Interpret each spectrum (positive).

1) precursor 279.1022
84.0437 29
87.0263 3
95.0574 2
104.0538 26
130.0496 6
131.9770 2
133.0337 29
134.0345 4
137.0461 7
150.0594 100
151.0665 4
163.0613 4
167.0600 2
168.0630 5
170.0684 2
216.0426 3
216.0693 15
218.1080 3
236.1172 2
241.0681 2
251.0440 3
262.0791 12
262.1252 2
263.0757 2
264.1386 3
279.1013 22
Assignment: Tentatively gamma-Glutamylmethionine, CSCCC(NC(=O)CCC(N)C(=O)O)C(=O)O (C10H18N2O5S, [M+H]+). (p = 0.54). Retention time: 55 s.
Possible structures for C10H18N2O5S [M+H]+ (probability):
- gamma-Glutamylmethionine, CSCCC(NC(=O)CCC(N)C(=O)O)C(=O)O: 0.54
- Glu-Met, CSCCC(NC(=O)C(N)CCC(=O)O)C(=O)O: 0.03
- other: 0.43
Peak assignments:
- 84.0437 C4H6NO+
- 104.0538 C4H10NS+
- 130.0496 C5H8NO3+
- 150.0594 C5H12NO2S+
- 216.0693 C9H14NO3S+ (CH5NO2 lost)
- 279.1013 precursor

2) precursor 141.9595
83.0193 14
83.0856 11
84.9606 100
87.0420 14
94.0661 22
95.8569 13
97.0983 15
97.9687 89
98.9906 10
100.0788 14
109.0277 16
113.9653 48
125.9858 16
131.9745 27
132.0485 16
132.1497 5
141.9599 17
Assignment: Reads as inorganic or metal-containing ion. (p = 0.80). Retention time: 58 s.

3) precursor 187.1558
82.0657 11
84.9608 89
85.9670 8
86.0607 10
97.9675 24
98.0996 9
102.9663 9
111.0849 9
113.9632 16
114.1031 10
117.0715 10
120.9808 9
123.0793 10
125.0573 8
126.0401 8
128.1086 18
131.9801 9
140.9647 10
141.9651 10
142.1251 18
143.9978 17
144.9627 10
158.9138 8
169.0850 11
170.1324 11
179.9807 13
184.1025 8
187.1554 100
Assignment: Ion formula probably C8H19N4O+. This spectrum alone may not be enough to confirm it. Some main peaks are unassigned, so the spectrum may be mixed. Retention time: 59 s.

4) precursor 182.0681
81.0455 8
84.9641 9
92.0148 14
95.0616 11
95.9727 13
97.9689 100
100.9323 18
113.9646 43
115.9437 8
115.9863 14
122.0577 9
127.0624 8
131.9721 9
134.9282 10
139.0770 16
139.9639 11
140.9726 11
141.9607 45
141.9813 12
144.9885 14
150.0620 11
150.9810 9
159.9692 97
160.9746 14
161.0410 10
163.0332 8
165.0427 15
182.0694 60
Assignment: Low-mass fragments fit 81.0455 C4H5N2+. No formula scored well. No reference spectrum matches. Retention time: 60 s.

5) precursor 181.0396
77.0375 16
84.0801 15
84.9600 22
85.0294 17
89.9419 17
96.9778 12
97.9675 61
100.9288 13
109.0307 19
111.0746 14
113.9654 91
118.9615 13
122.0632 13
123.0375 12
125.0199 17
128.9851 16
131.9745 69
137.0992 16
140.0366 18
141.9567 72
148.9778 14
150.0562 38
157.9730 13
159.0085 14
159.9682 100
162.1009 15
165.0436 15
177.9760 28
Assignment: Reads as inorganic or metal-containing ion. This scan alone may not settle the call. (p = 0.78). Retention time: 60 s.

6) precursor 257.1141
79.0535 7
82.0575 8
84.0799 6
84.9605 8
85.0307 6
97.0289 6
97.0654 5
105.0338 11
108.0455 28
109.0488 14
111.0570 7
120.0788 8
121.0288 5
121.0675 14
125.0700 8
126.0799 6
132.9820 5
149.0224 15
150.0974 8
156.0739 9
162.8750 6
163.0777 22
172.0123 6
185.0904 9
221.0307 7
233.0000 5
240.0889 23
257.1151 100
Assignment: Ion C11H17N2O5+, likely [M+H]+ of C11H16N2O5; structure open. Retention time: 61 s.

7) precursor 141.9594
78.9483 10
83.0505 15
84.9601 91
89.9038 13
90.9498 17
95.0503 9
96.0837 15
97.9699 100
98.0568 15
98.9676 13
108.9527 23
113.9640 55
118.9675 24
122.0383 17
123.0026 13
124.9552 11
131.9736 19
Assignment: Reads as inorganic or metal-containing ion. (p = 0.65). Retention time: 62 s.

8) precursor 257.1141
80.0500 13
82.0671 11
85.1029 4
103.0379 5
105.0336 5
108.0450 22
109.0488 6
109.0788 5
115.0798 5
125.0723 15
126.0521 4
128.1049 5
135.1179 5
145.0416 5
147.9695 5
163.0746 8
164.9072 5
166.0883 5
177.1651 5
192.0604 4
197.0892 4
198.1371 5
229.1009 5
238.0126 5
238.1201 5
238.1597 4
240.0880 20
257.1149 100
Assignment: Ion C11H17N2O5+, likely [M+H]+ of C11H16N2O5; structure open. Retention time: 62 s.

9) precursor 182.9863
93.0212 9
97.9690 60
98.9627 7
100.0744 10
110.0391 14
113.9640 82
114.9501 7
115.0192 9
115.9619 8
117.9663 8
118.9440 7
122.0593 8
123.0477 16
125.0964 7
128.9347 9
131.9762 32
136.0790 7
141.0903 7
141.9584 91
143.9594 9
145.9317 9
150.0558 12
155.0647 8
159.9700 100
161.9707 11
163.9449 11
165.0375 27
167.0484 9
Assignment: Reads as inorganic or metal-containing ion. This scan alone may not settle the call. (p = 0.78). Retention time: 62 s.

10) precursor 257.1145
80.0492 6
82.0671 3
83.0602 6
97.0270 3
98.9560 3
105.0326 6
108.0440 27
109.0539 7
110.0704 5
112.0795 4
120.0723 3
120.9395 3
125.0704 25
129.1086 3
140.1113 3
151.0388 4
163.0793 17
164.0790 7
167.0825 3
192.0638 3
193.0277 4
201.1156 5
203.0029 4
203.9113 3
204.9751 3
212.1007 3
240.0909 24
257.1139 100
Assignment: Ion formula probably C11H17N2O5+. Retention time: 63 s.

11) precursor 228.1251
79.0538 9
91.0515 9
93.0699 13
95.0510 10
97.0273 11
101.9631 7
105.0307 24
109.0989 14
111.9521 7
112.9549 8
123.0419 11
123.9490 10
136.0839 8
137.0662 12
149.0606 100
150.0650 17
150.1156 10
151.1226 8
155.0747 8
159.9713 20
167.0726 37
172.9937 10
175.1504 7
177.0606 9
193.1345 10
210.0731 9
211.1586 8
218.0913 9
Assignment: Ion formula C11H18NO4+; adduct and structure open. This scan alone may not settle the call. Some main peaks are unassigned, so the spectrum may be mixed. Retention time: 63 s.

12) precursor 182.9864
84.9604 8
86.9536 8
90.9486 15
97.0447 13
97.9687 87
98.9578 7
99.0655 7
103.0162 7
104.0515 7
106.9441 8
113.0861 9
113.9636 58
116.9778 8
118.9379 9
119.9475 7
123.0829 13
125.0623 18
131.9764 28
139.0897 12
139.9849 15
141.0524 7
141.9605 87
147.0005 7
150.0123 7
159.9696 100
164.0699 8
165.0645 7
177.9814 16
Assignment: Reads as inorganic or metal-containing ion. This scan alone may not settle the call. (p = 0.78). Retention time: 63 s.

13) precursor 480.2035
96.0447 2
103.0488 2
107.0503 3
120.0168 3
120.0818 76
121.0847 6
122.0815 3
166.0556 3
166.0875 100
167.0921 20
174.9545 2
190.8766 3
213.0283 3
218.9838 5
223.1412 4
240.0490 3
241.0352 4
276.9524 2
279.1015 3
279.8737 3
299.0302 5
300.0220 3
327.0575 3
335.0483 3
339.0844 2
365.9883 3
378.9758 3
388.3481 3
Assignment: Low-mass fragments fit 166.0875 C9H12NO2+, 120.0818 C8H10N+. Commonly read as 120.0818 (phenylalanine immonium), though other structures fit. No formula scored well. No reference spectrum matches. Retention time: 66 s.

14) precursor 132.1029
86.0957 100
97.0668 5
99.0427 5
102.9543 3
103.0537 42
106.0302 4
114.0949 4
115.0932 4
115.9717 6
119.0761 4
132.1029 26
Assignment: Ion formula C6H14NO2+; adduct and structure open. This scan alone may not settle the call. Retention time: 66 s.

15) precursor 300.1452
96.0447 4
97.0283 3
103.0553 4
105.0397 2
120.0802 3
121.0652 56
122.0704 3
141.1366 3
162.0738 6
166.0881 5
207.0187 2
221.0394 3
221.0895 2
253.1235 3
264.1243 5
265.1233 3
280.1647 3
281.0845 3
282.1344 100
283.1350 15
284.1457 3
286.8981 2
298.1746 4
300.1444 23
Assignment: Ion C14H22NO6+, likely [M+H]+ of C14H21NO6; structure open. This scan alone may not settle the call. (p = 0.73). Retention time: 66 s.
Peak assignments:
- 103.0553 C8H7+
- 121.0652 C8H9O+
- 264.1243 C14H18NO4+ (2 H2O lost)
- 282.1344 C14H20NO5+ (H2O lost)
- 300.1444 precursor

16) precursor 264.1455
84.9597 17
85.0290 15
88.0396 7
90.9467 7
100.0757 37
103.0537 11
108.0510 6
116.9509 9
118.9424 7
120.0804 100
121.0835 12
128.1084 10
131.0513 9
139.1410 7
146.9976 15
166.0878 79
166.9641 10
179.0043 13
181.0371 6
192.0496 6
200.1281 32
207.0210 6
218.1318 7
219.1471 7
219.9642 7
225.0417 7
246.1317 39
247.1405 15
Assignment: Ion formula C11H22NO6+; adduct and structure open. This scan alone may not settle the call. (p = 0.93). Retention time: 67 s.
Peak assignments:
- 85.0290 C4H5O2+
- 88.0396 C3H6NO2+
- 100.0757 C5H10NO+
- 103.0537 C8H7+
- 120.0804 C8H10N+
- 128.1084 C7H14NO+
- 166.0878 C9H12NO2+ (C2H10O4 lost)
- 200.1281 C10H18NO3+ (CH2O2 + H2O lost)

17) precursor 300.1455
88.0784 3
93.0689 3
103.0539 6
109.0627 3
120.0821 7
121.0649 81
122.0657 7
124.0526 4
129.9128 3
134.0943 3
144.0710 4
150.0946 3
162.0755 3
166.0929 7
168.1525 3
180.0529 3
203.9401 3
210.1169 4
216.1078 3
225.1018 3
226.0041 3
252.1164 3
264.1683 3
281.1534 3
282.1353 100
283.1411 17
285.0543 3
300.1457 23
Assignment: Ion C14H22NO6+, likely [M+H]+ of C14H21NO6; structure open. This scan alone may not settle the call. (p = 0.73). Retention time: 67 s.
Peak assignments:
- 103.0539 C8H7+
- 120.0821 C8H10N+
- 121.0649 C8H9O+
- 282.1353 C14H20NO5+ (H2O lost)
- 300.1457 precursor

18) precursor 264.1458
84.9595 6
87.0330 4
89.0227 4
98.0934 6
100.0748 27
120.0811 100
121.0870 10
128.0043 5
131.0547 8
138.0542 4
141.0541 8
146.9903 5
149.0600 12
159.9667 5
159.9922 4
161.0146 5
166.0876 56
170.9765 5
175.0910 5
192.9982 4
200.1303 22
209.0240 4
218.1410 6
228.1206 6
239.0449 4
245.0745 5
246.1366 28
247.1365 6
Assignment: Ion formula C11H22NO6+; adduct and structure open. This scan alone may not settle the call. (p = 0.93). Retention time: 67 s.
Peak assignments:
- 89.0227 C3H5O3+
- 120.0811 C8H10N+
- 149.0600 C9H9O2+
- 166.0876 C9H12NO2+ (C2H10O4 lost)

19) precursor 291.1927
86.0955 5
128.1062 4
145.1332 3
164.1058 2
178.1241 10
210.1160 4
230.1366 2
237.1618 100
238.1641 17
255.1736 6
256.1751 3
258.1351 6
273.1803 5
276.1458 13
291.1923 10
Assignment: Ion formula probably C13H27N2O5+. This scan alone may not settle the call. (p = 0.69). Retention time: 68 s.
Peak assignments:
- 178.1241 C11H16NO+
- 237.1618 C13H21N2O2+ (3 H2O lost)
- 291.1923 precursor

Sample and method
Organism: Homo sapiens
Instrument: maXis
Material: stool
Extract: 90% ethanol
Clinical group: rotavirus vaccine responder
Cesarean delivery: No
Treatment: antibiotic use: <6 months
Project: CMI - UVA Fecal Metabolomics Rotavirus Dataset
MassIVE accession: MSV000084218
